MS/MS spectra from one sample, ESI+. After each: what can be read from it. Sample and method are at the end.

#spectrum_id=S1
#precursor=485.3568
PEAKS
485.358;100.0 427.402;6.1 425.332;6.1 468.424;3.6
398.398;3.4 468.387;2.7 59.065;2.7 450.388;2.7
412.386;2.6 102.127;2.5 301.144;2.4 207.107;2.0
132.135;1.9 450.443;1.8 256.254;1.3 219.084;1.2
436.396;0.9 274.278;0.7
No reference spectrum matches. No confident formula. Neutral losses: C2H4O2 to 425.332. Fragments with one fitting formula: 102.127 C6H16N+. RT = 305 s

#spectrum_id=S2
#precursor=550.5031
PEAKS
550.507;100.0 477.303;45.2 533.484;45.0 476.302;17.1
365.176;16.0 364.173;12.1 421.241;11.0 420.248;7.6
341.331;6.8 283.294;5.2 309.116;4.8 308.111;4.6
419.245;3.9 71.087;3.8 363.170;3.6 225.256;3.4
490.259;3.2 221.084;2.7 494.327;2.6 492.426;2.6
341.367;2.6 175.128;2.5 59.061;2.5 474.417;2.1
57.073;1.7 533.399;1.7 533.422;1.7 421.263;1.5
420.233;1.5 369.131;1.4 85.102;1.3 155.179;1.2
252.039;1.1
Likely formula C31H64O6 ([M+NH4]+, ion C31H68NO6+). RT = 340 s

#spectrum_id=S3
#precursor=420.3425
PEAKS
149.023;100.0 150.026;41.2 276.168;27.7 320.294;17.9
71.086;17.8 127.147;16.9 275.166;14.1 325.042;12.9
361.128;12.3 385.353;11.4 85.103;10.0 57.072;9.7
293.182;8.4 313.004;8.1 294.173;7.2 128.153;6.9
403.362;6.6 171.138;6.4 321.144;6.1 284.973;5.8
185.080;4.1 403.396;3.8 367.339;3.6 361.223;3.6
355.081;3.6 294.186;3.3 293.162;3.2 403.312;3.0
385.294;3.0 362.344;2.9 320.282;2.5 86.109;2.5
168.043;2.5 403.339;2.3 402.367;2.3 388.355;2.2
Best ion formula, uncertain: C24H47NNaO3+. This ion alone may not settle the call. RT = 294 s

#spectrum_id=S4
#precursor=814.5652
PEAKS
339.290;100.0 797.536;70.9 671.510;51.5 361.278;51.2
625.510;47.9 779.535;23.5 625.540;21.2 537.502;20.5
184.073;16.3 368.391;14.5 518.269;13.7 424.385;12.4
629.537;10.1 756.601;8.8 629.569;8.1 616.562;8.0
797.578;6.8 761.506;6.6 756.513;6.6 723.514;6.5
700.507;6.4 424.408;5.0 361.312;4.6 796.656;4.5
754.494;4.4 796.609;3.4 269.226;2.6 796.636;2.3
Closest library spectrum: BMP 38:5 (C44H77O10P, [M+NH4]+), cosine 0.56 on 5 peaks; too weak to name it. No confident formula. Neutral losses: NH3 to 797.536. RT = 316 s

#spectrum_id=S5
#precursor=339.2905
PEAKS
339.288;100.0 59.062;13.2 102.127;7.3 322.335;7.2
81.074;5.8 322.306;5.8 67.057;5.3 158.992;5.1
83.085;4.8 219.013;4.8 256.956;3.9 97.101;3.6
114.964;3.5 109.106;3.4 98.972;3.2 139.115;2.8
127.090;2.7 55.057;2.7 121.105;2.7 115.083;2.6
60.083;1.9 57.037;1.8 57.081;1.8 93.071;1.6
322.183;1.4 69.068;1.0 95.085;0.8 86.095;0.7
Best ion formula, uncertain: C21H39O3+. RT = 306 s

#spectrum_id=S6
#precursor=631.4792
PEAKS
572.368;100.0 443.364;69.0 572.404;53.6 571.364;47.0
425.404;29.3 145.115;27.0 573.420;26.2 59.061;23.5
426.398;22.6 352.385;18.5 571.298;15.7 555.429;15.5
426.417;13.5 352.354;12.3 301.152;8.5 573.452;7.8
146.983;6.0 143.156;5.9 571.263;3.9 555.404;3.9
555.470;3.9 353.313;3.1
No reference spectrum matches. No confident formula. Neutral losses: C3H9N to 572.404. Fragments with one fitting formula: 59.061 C2H7N2+. RT = 300 s

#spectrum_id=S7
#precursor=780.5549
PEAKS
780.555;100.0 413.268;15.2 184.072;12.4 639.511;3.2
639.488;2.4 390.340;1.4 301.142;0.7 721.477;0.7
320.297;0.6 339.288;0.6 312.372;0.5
A weak lead: PC 36:5, C44H78NO8P, [M+H]+. RT = 331 s.
Fragment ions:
- 184.072 = C5H15NO4P+
- 639.511 = C38H72O5P+ loss of C6H7NO3
- 721.477 = C41H70O8P+ loss of C3H9N
- 780.555 = precursor

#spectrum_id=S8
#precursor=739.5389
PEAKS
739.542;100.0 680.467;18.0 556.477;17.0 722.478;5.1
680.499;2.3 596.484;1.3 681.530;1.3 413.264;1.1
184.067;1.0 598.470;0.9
Likely formula C39H77N2O7P ([M+Na]+, ion C39H77N2NaO7P+). RT = 303 s.
Fragment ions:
- 680.467 = C36H68NNaO7P+ loss of C3H9N
- 739.542 = precursor

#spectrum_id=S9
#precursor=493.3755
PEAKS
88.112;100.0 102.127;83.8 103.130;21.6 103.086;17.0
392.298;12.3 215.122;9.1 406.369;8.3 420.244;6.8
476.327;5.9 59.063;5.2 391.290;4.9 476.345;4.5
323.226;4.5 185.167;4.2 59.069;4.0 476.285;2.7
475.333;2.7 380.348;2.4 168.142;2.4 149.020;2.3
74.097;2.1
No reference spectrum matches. No confident formula. Fragments with one fitting formula: 103.086 C4H11N2O+, 102.127 C6H16N+, 88.112 C5H14N+. RT = 290 s

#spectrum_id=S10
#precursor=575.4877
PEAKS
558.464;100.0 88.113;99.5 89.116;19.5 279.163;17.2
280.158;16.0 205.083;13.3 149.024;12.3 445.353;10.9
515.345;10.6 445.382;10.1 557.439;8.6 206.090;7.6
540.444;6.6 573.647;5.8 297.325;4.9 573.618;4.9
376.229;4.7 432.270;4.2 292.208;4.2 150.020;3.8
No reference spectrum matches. Tentative formulas, best first: C34H63N4O3+ (69% of fragment height). Fragments with one fitting formula: 88.113 C5H14N+. RT = 297 s

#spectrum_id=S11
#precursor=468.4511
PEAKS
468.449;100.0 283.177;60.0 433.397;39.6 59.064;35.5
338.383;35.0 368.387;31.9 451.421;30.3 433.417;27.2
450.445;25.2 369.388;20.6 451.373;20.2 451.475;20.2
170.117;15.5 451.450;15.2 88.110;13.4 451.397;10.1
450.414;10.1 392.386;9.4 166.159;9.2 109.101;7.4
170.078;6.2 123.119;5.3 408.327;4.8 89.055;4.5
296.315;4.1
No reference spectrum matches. No confident formula. Neutral losses: NH3 to 451.421. Fragments with one fitting formula: 166.159 C11H20N+. RT = 314 s

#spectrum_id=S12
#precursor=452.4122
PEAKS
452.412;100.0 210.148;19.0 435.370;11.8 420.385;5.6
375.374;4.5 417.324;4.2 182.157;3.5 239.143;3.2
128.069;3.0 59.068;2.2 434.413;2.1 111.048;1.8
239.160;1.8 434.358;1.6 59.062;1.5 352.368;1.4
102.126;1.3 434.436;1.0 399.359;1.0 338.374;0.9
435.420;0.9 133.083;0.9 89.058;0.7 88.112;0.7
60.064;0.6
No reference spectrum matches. Tentative formulas, best first: C28H54NO3+ (42% of fragment height). If right, neutral C28H53NO3, [M+H]+. Under C28H54NO3+: fragment formulas: 420.385 C27H50NO2+, 210.148 C12H20NO2+, 102.126 C6H16N+. Neutral losses: CH4O to 420.385. RT = 305 s

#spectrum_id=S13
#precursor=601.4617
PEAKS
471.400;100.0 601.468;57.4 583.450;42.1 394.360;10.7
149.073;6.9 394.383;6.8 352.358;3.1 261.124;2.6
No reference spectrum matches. Tentative formulas, best first: C36H61N2O5+ (76% of fragment height). If right, neutral C36H60N2O5, [M+H]+. Under C36H61N2O5+: fragment formulas: 583.450 C36H59N2O4+, 471.400 C35H51+. Neutral losses: H2O to 583.450. RT = 348 s

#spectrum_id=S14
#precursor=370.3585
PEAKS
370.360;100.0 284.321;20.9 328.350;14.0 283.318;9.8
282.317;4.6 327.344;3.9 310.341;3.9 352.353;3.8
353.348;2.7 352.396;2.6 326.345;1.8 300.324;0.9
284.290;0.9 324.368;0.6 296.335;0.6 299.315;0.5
Best ion formula, uncertain: C23H46NO2+. What was isolated is the M+2 isotope of that ion. RT = 332 s

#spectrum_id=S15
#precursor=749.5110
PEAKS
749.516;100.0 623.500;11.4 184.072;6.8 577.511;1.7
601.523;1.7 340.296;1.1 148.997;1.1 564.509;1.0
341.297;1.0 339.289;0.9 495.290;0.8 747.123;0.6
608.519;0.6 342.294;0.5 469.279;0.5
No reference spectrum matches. Tentative formulas, best first: C41H75NaO8P+ (95% of fragment height). RT = 361 s

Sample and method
Source: Mus musculus
Run details: time: 24 weeks of age; treatment: high-fat diet plus streptozotocin; strain: C57BL/6; material: dorsal root ganglia
Title: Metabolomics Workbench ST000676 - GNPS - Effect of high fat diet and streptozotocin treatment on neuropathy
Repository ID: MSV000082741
